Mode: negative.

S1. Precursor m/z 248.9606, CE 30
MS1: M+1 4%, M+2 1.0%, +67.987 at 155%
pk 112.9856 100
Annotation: Likely inorganic or metal-containing ion. (p = 0.65). tR 8.5 min.

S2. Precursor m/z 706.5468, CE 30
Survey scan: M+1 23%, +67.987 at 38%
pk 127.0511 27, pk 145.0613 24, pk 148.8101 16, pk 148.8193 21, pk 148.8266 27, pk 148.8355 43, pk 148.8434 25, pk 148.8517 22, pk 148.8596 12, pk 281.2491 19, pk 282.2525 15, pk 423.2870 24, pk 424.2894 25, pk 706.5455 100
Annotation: Tentative composition C41H73N2O7-. The selected precursor is its M+1 isotope peak. tR 8.6 min.

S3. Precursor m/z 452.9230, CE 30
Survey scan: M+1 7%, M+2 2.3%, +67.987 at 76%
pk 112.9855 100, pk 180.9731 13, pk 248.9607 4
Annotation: Probably not a sample metabolite as such: salt cluster ion, C7H7O14Na6-. (p = 0.96). tR 8.6 min.

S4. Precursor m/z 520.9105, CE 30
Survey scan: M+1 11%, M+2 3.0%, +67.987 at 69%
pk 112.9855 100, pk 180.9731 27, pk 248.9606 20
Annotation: Likely inorganic or metal-containing ion. (p = 0.80). tR 8.6 min.

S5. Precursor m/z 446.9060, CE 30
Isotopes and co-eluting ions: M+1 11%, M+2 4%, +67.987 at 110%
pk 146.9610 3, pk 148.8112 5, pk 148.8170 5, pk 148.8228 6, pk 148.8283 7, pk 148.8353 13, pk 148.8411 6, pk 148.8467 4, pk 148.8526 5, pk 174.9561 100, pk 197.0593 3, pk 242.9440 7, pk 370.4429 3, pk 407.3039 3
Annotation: Likely inorganic or metal-containing ion. (p = 0.80). tR 8.6 min.

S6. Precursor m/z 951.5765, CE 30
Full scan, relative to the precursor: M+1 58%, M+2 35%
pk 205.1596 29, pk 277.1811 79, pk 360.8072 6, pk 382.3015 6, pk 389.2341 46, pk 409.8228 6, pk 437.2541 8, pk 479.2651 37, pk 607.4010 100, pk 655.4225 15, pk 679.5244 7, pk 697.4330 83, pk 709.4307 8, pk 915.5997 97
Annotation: Ion C56H84ClO10-, likely [M+Cl]- of C56H84O10; structure open. (p = 0.82). tR 8.6 min.
Chance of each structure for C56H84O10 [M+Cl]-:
- CC(C)(C)c1cc(CCC(=O)OCC(CO)(COC(=O)CCc2cc(C(C)(C)C)c(O)c(C(C)(C)C)c2)COC(=O)CCc2cc(C(C)(C)C)c(O)c(C(C)(C)C)c2)cc(C(C)(C)C)c1O 0.50
- none of these 0.50
Annotated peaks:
- 915.5997 C56H83O10- (loss of HCl)
- 709.4307 C42H61O9-
- 697.4330 C41H61O9-
- 679.5244 C45H72ClO2-
- 479.2651 C26H39O8-
- 437.2541 C24H37O7-
- 389.2341 C23H33O5-
- 277.1811 C17H25O3-
- 205.1596 C14H21O-

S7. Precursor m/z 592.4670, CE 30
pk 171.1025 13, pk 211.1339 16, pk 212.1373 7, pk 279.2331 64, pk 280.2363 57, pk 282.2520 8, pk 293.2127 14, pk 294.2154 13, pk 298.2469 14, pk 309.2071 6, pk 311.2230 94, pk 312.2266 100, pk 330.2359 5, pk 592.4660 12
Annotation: Composition C36H63O6-; not identified further. Likely class: Fatty Acyls. The selected precursor is its M+1 isotope peak. (p = 0.95). tR 8.6 min.

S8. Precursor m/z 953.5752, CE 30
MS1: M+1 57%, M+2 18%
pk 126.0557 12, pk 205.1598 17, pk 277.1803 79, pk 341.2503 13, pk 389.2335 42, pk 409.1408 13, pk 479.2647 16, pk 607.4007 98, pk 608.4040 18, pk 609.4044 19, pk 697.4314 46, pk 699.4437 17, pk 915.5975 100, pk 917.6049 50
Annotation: Tentative composition C56H84ClO10-. The selected precursor is its M+2 isotope peak. (p = 0.63). tR 8.6 min.

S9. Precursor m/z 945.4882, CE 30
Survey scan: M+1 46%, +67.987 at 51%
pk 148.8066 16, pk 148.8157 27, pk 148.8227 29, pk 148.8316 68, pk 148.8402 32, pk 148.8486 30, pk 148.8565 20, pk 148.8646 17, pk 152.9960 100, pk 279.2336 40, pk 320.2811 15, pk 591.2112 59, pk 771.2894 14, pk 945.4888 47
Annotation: Composition C45H80NaO15P2-; not identified further. Another ion of the same compound would help confirm this. Much of the strong signal is not assigned to this ion. tR 8.6 min.

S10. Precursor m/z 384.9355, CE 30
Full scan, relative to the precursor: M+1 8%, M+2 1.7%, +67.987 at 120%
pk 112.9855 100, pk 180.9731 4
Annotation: Probably not a sample metabolite as such: salt cluster ion, C6O6F9Na2-. (p = 0.96). tR 8.6 min.

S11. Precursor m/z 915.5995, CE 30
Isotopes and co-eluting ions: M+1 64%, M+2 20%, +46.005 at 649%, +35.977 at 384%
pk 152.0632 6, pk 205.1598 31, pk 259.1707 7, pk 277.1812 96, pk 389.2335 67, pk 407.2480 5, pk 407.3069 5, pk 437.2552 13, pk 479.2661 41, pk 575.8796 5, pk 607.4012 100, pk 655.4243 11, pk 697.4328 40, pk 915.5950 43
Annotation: [M-H]- of C56H84O10; best candidate, uncertain: CC(C)(C)c1cc(CCC(=O)OCC(CO)(COC(=O)CCc2cc(C(C)(C)C)c(O)c(C(C)(C)C)c2)COC(=O)CCc2cc(C(C)(C)C)c(O)c(C(C)(C)C)c2)cc(C(C)(C)C)c1O. Likely class: Benzene and substituted derivatives. (p = 0.62). tR 8.6 min.
Chance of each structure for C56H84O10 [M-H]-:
- CC(C)(C)c1cc(CCC(=O)OCC(CO)(COC(=O)CCc2cc(C(C)(C)C)c(O)c(C(C)(C)C)c2)COC(=O)CCc2cc(C(C)(C)C)c(O)c(C(C)(C)C)c2)cc(C(C)(C)C)c1O 0.62
- none of these 0.38
Annotated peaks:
- 915.5950 C56H83O10- (precursor)
- 697.4328 C41H61O9-
- 655.4243 C39H59O8-
- 607.4012 C38H55O6-
- 479.2661 C26H39O8-
- 437.2552 C24H37O7-
- 389.2335 C23H33O5-
- 277.1812 C17H25O3-
- 259.1707 C17H23O2-
- 205.1598 C14H21O-

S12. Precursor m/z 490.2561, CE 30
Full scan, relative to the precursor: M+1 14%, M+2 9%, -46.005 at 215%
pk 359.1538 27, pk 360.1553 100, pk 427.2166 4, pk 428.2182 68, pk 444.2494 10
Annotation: Losses from the precursor: CH2O2 to 444.2494. Formula candidates: C25H36N3O7- (79% of fragment height). Assuming C25H36N3O7-: main product ions: 444.2494 C24H34N3O5-, 428.2182 C23H30N3O5-, 360.1553 C18H22N3O5-. tR 8.6 min.

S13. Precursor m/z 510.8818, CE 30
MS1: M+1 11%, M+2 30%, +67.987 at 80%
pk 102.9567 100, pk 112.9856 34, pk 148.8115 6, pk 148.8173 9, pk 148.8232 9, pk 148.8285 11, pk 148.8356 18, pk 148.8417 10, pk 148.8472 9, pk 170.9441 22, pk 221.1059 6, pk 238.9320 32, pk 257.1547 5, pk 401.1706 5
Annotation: Likely inorganic or metal-containing ion. (p = 0.80). tR 8.6 min.

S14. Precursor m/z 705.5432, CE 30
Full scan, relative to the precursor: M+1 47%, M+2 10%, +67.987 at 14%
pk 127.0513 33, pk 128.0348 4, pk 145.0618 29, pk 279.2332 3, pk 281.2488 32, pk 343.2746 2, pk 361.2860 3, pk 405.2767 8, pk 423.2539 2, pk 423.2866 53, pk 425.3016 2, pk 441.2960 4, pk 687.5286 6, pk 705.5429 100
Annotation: Tentative composition C41H73N2O7-. Likely class: Carboxylic acids and derivatives. (p = 0.84). tR 8.7 min.
Annotated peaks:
- 705.5429 C41H73N2O7- (precursor)
- 441.2960 C23H41N2O6-
- 423.2866 C23H39N2O5-
- 405.2767 C23H37N2O4-
- 361.2860 C22H37N2O2-
- 281.2488 C18H33O2-
- 279.2332 C18H31O2-
- 145.0618 C5H9N2O3-
- 128.0348 C5H6NO3-
- 127.0513 C5H7N2O2-

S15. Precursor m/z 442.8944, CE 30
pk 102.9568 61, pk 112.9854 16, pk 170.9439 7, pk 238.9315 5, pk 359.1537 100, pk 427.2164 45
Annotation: Likely inorganic or metal-containing ion. (p = 0.80) The spectrum may be mixed. tR 8.7 min.

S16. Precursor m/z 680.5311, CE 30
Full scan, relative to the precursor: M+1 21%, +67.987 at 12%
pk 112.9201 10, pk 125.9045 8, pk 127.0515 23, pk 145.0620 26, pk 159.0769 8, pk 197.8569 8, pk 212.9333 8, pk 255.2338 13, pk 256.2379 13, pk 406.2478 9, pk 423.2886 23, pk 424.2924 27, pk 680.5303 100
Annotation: Composition C39H71N2O7-; not identified further. Likely class: Carboxylic acids and derivatives. The selected precursor is its M+1 isotope peak. (p = 0.95). tR 8.7 min.

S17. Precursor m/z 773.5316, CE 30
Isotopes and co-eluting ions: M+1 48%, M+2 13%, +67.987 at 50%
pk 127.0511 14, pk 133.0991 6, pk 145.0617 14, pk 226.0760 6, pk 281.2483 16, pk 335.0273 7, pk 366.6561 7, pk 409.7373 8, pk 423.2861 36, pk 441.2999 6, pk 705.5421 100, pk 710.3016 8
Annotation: Tentative composition C42H74N2NaO9-. Another ion of the same compound would help confirm this. (p = 0.51). tR 8.7 min.
Annotated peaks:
- 281.2483 C18H33O2-
- 145.0617 C5H9N2O3-
- 127.0511 C5H7N2O2-

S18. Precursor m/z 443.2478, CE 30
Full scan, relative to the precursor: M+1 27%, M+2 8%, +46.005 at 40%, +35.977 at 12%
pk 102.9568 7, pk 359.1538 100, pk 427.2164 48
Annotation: Formula candidates: C23H39O6S- (79% of fragment height). The first would be C23H40O6S as [M-H]-. Assuming C23H39O6S-: fragments: 427.2164 C22H35O6S-, 359.1538 C17H27O6S-. tR 8.7 min.

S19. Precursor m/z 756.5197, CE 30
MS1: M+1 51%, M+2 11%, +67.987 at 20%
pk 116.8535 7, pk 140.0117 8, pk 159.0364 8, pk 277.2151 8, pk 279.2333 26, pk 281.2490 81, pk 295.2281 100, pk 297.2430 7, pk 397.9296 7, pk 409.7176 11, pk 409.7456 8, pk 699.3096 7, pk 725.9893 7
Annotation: Tentatively the lipid PE 36:3;O (C41H76NO9P, [M-H]-). (p = 0.94). tR 8.7 min.
Annotated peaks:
- 297.2430 C18H33O3-
- 295.2281 C18H31O3-
- 281.2490 C18H33O2-
- 279.2333 C18H31O2-
- 140.0117 C2H7NO4P-

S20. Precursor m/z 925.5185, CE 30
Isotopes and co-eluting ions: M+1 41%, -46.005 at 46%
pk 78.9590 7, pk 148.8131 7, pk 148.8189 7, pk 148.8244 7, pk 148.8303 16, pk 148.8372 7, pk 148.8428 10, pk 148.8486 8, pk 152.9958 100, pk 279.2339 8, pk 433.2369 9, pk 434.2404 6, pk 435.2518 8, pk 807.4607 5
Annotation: Composition C45H81O15P2-; not identified further. Likely class: Glycerophospholipids. The selected precursor is its M+2 isotope peak. (p = 0.95). tR 8.7 min.

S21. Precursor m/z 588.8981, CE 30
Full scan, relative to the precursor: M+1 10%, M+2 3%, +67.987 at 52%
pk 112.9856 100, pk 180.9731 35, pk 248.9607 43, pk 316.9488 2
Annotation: Likely inorganic or metal-containing ion. (p = 0.80). tR 8.7 min.

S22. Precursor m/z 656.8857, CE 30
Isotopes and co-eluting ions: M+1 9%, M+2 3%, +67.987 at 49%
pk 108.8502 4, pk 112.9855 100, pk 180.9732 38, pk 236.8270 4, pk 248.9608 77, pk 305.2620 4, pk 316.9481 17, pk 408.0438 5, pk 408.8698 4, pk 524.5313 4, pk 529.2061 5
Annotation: Likely inorganic or metal-containing ion. (p = 0.80). tR 8.8 min.

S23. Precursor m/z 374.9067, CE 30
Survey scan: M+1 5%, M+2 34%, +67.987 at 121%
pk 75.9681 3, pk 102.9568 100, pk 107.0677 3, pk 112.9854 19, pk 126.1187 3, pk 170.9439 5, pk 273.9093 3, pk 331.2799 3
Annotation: Probably not a sample metabolite as such: salt cluster ion, C5H5O10ClNa5-. (p = 0.97). tR 8.8 min.

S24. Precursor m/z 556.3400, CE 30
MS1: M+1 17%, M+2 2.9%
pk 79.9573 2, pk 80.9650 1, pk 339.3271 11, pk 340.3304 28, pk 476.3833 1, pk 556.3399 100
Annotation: Composition C30H51O7S-; not identified further. The selected precursor is its M+1 isotope peak. tR 8.8 min.

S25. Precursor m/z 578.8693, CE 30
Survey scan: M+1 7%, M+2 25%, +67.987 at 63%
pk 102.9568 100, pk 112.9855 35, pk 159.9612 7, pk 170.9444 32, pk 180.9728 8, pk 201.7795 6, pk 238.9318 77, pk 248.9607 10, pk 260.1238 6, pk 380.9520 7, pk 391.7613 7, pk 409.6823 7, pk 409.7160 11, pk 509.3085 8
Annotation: Likely inorganic or metal-containing ion. (p = 0.80). tR 8.8 min.

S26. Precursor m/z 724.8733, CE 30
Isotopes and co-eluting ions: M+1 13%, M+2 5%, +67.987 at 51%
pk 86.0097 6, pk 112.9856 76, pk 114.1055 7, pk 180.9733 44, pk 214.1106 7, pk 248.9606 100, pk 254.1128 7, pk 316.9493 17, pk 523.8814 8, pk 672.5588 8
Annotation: Probably not a sample metabolite as such: salt cluster ion, C11H7O18F6Na8-. (p = 0.87). tR 8.8 min.

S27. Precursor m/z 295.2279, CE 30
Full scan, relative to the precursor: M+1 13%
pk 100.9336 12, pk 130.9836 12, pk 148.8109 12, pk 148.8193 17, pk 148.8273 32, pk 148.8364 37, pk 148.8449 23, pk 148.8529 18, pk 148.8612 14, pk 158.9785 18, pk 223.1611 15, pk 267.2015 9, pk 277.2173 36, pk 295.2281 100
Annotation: Composition C18H31O3-; not identified further. May be an in-source fragment. Much of the strong signal is not assigned to this ion. tR 8.8 min.

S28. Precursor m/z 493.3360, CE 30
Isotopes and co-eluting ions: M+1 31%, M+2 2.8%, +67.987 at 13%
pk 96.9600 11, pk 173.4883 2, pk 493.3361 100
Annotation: Likely beta-Sitosteryl sulfate, CCC(CCC(C)C1CCC2C3CC=C4CC(OS(=O)(=O)O)CCC4(C)C3CCC12C)C(C)C or a close isomer (C29H50O4S, [M-H]-). This scan alone may not settle the call. (p = 0.76). tR 8.8 min.
Chance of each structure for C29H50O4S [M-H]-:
- beta-Sitosteryl sulfate, CCC(CCC(C)C1CCC2C3CC=C4CC(OS(=O)(=O)O)CCC4(C)C3CCC12C)C(C)C 0.34
- CCC(CCC(C)C1CCC2C3=CCC4CC(OS(=O)(=O)O)CCC4(C)C3CCC21C)C(C)C 0.11
- CC(C)CCCC(C)C1CCC2(C)C3CC=C4CC(OS(=O)(=O)O)CCC4(C)C3(C)CCC12C 0.06
- CCC(CCC(C)C1CCC2C3C=CC4CC(OS(=O)(=O)O)CCC4(C)C3CCC12C)C(C)C 0.04
- none of these 0.45
Annotated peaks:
- 493.3361 C29H49O4S- (precursor)
- 96.9600 HO4S-

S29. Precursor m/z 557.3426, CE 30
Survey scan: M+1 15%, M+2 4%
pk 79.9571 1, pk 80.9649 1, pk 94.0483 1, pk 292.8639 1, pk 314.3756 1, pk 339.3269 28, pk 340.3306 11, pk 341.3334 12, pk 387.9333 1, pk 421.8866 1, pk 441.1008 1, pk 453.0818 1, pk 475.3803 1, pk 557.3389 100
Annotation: Tentative composition C30H51O7S-. The selected precursor is its M+2 isotope peak. (p = 0.67). tR 8.8 min.

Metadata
Organism: Helicoverpa armigera
MS platform: Thermo Fusion Tribrid Orbitrap
Study design: Helicoverpa armigera larvae were fed an artificial diet with or without a recombinant Capsicum annuum protease inhibitor (rCanPI-7). Whole larvae were sampled at early, mid and late response times for lipidomics to study metabolic and lipid adaptation to dietary protease inhibitor stress.
Treatment: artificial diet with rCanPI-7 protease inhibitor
Method: negative mode
Medium: artificial diet
Material: whole larvae
Time: mid response (12-24 h)
Data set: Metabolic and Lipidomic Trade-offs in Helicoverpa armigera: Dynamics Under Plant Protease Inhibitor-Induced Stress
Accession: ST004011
